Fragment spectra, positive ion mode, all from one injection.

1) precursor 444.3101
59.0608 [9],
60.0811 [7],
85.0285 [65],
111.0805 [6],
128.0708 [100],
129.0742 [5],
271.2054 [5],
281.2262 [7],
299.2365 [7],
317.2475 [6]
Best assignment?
Peaks explained: 128.0708 C6H10NO2+, 85.0285 C4H5O2+, 60.0811 C3H10N+. Ion formula probably C27H42NO4+. RT = 4.7 min

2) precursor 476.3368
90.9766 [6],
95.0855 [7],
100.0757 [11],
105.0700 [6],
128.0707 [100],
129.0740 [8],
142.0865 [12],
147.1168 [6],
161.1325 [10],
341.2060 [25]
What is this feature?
Fragment formulas: 161.1325 C12H17+, 147.1168 C11H15+, 142.0865 C7H12NO2+, 128.0707 C6H10NO2+, 100.0757 C5H10NO+, 95.0855 C7H11+. Ion formula probably C28H46NO5+. RT = 5.4 min

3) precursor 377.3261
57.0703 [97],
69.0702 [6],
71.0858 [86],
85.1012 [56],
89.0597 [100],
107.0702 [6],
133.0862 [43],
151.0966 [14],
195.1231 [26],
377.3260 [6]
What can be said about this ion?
[M+H]+ of C21H44O5; a weak lead is 2-[2-[2-(2-tridecoxyethoxy)ethoxy]ethoxy]ethanol, CCCCCCCCCCCCCOCCOCCOCCOCCO or something close to it. RT = 6.0 min.
Structure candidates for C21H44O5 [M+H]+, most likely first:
  2-[2-[2-(2-tridecoxyethoxy)ethoxy]ethoxy]ethanol, CCCCCCCCCCCCCOCCOCCOCCOCCO, p=0.57
  not listed, p=0.43

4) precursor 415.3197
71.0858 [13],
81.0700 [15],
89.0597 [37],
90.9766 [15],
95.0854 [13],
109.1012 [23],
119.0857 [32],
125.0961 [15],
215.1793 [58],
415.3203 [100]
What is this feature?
Main product ions: 215.1793 C16H23+, 119.0857 C9H11+, 109.1012 C8H13+, 81.0700 C6H9+. Likely formula C27H42O3 ([M+H]+, ion C27H43O3+). RT = 4.7 min.
Structure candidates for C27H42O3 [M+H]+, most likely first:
  C=C1C2C(CC3C4CCC5CC(O)CCC5(C)C4CCC32C)OC12CCC(C)CO2, p=0.11
  CC1CCC2(OC1)OC1C(=O)C3C4CCC5CCCCC5(C)C4CCC3(C)C1C2C, p=0.07
  CC1CCC2(OC1)OC1CC3C4CCC5CCCCC5(C)C4C(=O)CC3(C)C1C2C, p=0.03
  not listed, p=0.79

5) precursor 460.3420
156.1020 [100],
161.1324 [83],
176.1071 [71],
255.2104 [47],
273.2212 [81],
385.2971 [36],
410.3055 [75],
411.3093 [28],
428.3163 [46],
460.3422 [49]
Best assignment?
Fragment formulas: 161.1324 C12H17+, 156.1020 C8H14NO2+. Likely formula C28H45NO4 ([M+H]+, ion C28H46NO4+). RT = 5.1 min

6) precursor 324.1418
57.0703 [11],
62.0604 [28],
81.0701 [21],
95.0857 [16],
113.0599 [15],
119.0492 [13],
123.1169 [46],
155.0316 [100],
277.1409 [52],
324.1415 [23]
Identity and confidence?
Fragments: 155.0316 C5H8NaO4+, 123.1169 C9H15+, 113.0599 C6H9O2+, 95.0857 C7H11+, 81.0701 C6H9+, 62.0604 C2H8NO+. Likely formula C14H23NO6 ([M+Na]+, ion C14H23NNaO6+). Likely class: Fatty Acyls. RT = 4.9 min

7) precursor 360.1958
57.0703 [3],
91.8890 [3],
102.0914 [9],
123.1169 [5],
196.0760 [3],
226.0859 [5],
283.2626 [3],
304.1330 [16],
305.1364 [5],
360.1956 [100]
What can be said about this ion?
Peaks explained: 304.1330 C20H18NO2+, 102.0914 C5H12NO+. Ion formula probably C24H26NO2+. RT = 5.2 min

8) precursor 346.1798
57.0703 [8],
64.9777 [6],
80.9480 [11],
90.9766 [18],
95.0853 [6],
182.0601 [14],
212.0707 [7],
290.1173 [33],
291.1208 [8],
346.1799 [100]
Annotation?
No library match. No formula scored well. Losses from the precursor: C4H8 to 290.1173. Low-mass fragments fit 95.0853 C7H11+, 57.0703 C4H9+. RT = 5.4 min

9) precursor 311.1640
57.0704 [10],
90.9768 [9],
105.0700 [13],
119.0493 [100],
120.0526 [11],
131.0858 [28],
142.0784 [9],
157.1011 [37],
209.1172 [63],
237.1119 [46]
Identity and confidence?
Fragments: 209.1172 C12H17O3+, 157.1011 C12H13+, 131.0858 C10H11+, 119.0493 C8H7O+, 105.0700 C8H9+, 57.0704 C4H9+. Ion formula probably C20H23O3+. RT = 4.6 min

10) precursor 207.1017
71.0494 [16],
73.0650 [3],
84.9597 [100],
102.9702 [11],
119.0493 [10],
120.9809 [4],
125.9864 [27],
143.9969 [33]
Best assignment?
Reads as calcium adduct ion (CaC6H19N2O3+). RT = 5.7 min

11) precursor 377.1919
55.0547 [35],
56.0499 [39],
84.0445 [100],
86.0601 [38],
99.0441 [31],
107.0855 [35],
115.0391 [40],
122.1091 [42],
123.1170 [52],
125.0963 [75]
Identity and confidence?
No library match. Candidate ion formulas, none certain: C16H29N2O8+ (100% of fragment height). The first would be C16H28N2O8 as [M+H]+. Assuming C16H29N2O8+: fragment formulas: 125.0963 C8H13O+, 123.1170 C9H15+, 115.0391 C5H7O3+, 84.0445 C4H6NO+. RT = 4.9 min

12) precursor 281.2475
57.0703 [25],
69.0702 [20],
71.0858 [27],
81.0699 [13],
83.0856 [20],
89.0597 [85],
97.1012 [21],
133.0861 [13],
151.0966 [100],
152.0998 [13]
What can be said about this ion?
Fragment formulas: 97.1012 C7H13+, 83.0856 C6H11+, 81.0699 C6H9+, 71.0858 C5H11+, 69.0702 C5H9+, 57.0703 C4H9+. Composition C18H33O2+; not identified further. RT = 4.6 min

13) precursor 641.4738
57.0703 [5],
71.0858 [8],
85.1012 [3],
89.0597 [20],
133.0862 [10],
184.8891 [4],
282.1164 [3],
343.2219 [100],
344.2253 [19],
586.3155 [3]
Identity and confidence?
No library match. No formula scored well. Low-mass fragments fit 133.0862 C6H13O3+, 89.0597 C4H9O2+, 71.0858 C5H11+, 57.0703 C4H9+. RT = 6.1 min

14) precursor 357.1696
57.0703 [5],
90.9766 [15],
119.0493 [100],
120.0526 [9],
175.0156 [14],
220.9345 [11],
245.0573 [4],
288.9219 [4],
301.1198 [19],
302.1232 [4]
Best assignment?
Peaks explained: 119.0493 C8H7O+, 57.0703 C4H9+. Likely formula C21H24O5 ([M+H]+, ion C21H25O5+). RT = 5.1 min

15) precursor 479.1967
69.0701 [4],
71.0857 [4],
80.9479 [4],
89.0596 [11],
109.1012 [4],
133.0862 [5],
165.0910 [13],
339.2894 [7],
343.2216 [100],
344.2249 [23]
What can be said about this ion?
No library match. No formula scored well. Low-mass fragments fit 165.0910 C10H13O2+, 133.0862 C6H13O3+, 89.0596 C4H9O2+. RT = 5.7 min

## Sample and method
Species: Homo sapiens
MS platform: Q Exactive
Material: stool
Method: positive mode, Q Exactive
Clinical group: schizophrenia
Study: Schizophrenia and aging study
